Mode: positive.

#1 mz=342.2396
229.1557 / 100 <C11H21N2O3+ (C6H11NO lost)>, 183.1502 / 17 <C10H19N2O+ (C7H13NO3 lost)>, 129.1031 / 15 <C6H13N2O+>, 230.1585 / 13, 86.0972 / 9 <C5H12N+>
110.0712 / 8 <C5H8N3+>, 130.0649 / 8 <C9H8N+>, 211.1463 / 6, 84.0819 / 5 <C5H10N+>, 120.0795 / 4 <C8H10N+>
147.1159 / 4, 98.0593 / 3, 244.1649 / 3, 201.1191 / 3, 195.1150 / 3
111.0891 / 3, 126.0528 / 3, 143.1181 / 3, 181.1314 / 3, 132.1035 / 3
184.1114 / 3, 186.1337 / 3, 181.0989 / 3, 136.0771 / 2, 227.1024 / 2
116.0727 / 2, 165.1031 / 2, 175.1174 / 2
Interpretation: Likely diprotin A, CCC(C)C(N)C(=O)N1CCCC1C(=O)NC(C(=O)O)C(C)CC or a close isomer (C17H31N3O4, [M+H]+). (p = 0.82). Eluted at 3.0 min.
Possible structures for C17H31N3O4 [M+H]+ (probability): diprotin A, CCC(C)C(N)C(=O)N1CCCC1C(=O)NC(C(=O)O)C(C)CC 27%; Leu-Pro-Ile, CCC(C)C(NC(=O)C1CCCN1C(=O)C(N)CC(C)C)C(=O)O 5%; Ile-Pro-Leu, CCC(C)C(N)C(=O)N1CCCC1C(=O)NC(CC(C)C)C(=O)O 4%; not listed 64%

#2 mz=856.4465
643.3350 / 100, 284.1265 / 52, 397.2112 / 46, 644.3365 / 24, 496.2798 / 23
369.2157 / 18, 856.4482 / 16 <precursor>, 610.3228 / 10, 398.2137 / 9, 186.1249 / 9 <C8H16N3O2+>
155.0828 / 8 <C7H11N2O2+>, 285.1288 / 7, 468.2848 / 7, 709.3910 / 6, 497.2797 / 6
214.1204 / 6, 645.3379 / 6, 497.2386 / 5, 247.1298 / 4, 256.1310 / 4
611.3220 / 4, 625.3218 / 4, 710.3921 / 3, 370.2180 / 3, 300.1562 / 3
213.1609 / 3, 215.1382 / 3, 311.1731 / 2
Interpretation: Ion formula probably C37H62N9O14+. A better scan would help confirm this. (p = 0.75). Eluted at 3.0 min.

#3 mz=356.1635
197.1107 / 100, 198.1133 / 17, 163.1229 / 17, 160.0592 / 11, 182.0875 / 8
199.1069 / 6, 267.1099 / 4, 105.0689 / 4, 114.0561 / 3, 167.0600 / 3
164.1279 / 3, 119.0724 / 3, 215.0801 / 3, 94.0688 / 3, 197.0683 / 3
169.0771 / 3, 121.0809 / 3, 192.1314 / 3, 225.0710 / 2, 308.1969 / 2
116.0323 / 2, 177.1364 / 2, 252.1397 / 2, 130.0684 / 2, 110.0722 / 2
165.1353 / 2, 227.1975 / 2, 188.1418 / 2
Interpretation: Tentative formulas, best first: C16H26N3O4S+, score 0.09. Eluted at 4.9 min.

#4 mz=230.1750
123.1165 / 100 <C9H15+ (C3H9NO3 lost)>, 81.0706 / 82 <C6H9+ (C6H15NO3 lost)>, 90.0533 / 44 <C3H8NO2+ (C9H16O lost)>, 97.0983 / 33, 95.0863 / 33 <C7H11+ (C5H13NO3 lost)>
82.0748 / 27, 79.0535 / 23 <C6H7+ (C6H17NO3 lost)>, 124.1212 / 22, 77.0407 / 20, 157.0893 / 15
83.0615 / 15, 112.0094 / 14, 112.0924 / 14, 157.0394 / 14, 124.9896 / 13
96.0942 / 12, 101.0612 / 12 <C5H9O2+ (C7H15NO lost)>, 181.0983 / 12, 101.9604 / 12, 119.0875 / 12 <C9H11+ (C3H13NO3 lost)>
211.1472 / 12, 84.0819 / 12 <C5H10N+ (C7H14O3 lost)>, 121.0972 / 11, 81.9601 / 11, 115.0721 / 11
131.0253 / 11, 122.0712 / 10, 165.0529 / 10
Interpretation: Likely formula C12H23NO3 ([M+H]+, ion C12H24NO3+). (p = 0.80). Eluted at 5.0 min.

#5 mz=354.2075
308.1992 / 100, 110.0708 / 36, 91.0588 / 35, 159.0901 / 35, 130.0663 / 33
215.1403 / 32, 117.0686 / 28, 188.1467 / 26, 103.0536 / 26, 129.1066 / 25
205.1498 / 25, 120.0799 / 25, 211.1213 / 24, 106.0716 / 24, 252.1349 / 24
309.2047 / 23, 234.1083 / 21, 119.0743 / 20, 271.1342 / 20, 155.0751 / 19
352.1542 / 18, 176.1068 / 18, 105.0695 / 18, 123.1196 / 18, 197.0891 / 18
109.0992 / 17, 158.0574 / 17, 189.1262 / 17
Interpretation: Ion formula probably C22H28NO3+. Some main peaks are unassigned, so the spectrum may be mixed. Eluted at 5.2 min.

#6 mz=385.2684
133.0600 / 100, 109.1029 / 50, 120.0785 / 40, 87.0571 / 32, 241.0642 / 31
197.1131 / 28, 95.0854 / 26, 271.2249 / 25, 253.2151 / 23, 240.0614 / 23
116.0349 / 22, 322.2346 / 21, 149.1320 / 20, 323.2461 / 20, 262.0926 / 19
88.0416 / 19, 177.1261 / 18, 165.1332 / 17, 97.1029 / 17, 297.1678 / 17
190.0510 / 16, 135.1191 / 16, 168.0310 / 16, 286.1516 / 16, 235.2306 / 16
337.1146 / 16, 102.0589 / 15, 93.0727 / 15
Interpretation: Tentative formulas, best first: C20H37N2O5+, score 0.18. Fragments with one fitting formula: 109.1029 C8H13+, 97.1029 C7H13+, 87.0571 C3H7N2O+. Eluted at 5.4 min.

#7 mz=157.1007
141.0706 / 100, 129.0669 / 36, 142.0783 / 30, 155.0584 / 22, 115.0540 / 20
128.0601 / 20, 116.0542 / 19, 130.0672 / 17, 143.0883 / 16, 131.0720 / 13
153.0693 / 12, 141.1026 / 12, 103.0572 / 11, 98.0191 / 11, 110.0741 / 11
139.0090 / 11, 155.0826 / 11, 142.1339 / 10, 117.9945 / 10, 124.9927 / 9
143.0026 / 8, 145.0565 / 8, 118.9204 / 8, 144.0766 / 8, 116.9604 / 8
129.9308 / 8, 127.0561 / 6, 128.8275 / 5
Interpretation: Ion formula probably C12H13+. Some main peaks are unassigned, so the spectrum may be mixed. Eluted at 5.8 min.

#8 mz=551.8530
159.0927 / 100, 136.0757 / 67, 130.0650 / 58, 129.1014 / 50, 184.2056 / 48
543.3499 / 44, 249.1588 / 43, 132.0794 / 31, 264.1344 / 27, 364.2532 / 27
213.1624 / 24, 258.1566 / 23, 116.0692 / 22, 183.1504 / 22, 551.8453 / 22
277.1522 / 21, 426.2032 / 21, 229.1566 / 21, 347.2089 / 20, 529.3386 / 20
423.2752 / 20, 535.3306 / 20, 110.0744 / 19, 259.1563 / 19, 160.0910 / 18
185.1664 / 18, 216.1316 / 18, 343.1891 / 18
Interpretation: Fragments with one fitting formula: 116.0692 C5H10NO2+. Eluted at 6.1 min.

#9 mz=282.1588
167.0604 / 100 <C11H7N2+ (C6H13NO lost)>, 185.0714 / 68 <C11H9N2O+ (C6H11N lost)>, 194.0711 / 26 <C12H8N3+ (C5H12O lost)>, 195.0599 / 18, 186.0739 / 16
185.0993 / 13, 96.0885 / 12, 100.1143 / 12, 95.0897 / 12, 91.0511 / 12
282.1620 / 11 <precursor>, 205.1054 / 11, 144.0553 / 11 <C8H6N3+ (C9H14O lost)>, 84.9581 / 11, 110.0720 / 10 <C5H8N3+ (C12H12O lost)>
122.0581 / 10, 147.0240 / 10, 135.1205 / 10, 133.1041 / 10, 150.0226 / 10
190.8824 / 10, 196.0775 / 9 <C13H10NO+ (C4H10N2 lost)>, 225.1287 / 9 <C16H17O+ (CH3N3 lost)>, 265.1656 / 9, 140.0479 / 9 <C10H6N+ (C7H14N2O lost)>
147.1146 / 9, 171.0749 / 9, 208.0767 / 9 <C14H10NO+ (C3H10N2 lost)>
Interpretation: Likely formula C17H19N3O ([M+H]+, ion C17H20N3O+). A better scan would help confirm this. (p = 0.76). Eluted at 6.8 min.
Possible structures for C17H19N3O [M+H]+ (probability): N-pentan-3-yl-9H-pyrido[3,4-b]indole-3-carboxamide, CCC(CC)NC(=O)c1cc2c(cn1)[nH]c1ccccc12 15%; N-pentyl-9H-pyrido[3,4-b]indole-3-carboxamide, CCCCCNC(=O)c1cc2c(cn1)[nH]c1ccccc12 15%; N-(3-methylbutan-2-yl)-9H-pyrido[3,4-b]indole-3-carboxamide, CC(C)C(C)NC(=O)c1cc2c(cn1)[nH]c1ccccc12 9%; N-pentan-2-yl-9H-pyrido[3,4-b]indole-3-carboxamide, CCCC(C)NC(=O)c1cc2c(cn1)[nH]c1ccccc12 5%; not listed 56%

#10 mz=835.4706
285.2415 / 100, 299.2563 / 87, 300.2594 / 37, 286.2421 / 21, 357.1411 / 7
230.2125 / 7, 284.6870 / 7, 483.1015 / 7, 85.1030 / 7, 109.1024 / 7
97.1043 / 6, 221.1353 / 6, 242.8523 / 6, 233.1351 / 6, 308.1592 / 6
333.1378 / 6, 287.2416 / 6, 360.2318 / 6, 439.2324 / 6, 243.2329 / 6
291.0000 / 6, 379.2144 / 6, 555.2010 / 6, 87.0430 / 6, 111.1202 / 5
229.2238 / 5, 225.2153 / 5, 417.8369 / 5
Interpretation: Fragments with one fitting formula: 109.1024 C8H13+, 87.0430 C4H7O2+, 85.1030 C6H13+. Eluted at 7.9 min.

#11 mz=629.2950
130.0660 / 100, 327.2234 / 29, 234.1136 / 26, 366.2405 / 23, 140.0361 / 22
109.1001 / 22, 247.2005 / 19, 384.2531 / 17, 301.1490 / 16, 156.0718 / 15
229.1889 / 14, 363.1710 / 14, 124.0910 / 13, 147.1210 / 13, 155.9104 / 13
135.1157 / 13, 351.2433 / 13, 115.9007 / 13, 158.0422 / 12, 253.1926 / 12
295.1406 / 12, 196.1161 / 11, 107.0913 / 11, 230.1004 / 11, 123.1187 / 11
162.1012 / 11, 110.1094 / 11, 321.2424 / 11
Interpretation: Fragments with one fitting formula: 123.1187 C9H15+. Eluted at 8.8 min.

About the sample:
Source given for the study: environmental samples
MS platform: maXis
Preparation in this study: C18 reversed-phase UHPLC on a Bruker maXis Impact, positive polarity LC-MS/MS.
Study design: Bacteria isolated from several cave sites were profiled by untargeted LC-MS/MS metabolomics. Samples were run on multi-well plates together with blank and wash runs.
Setting: cave
Material: bacterial isolate
Data set: Cave Bacteria Metabolic Profiling
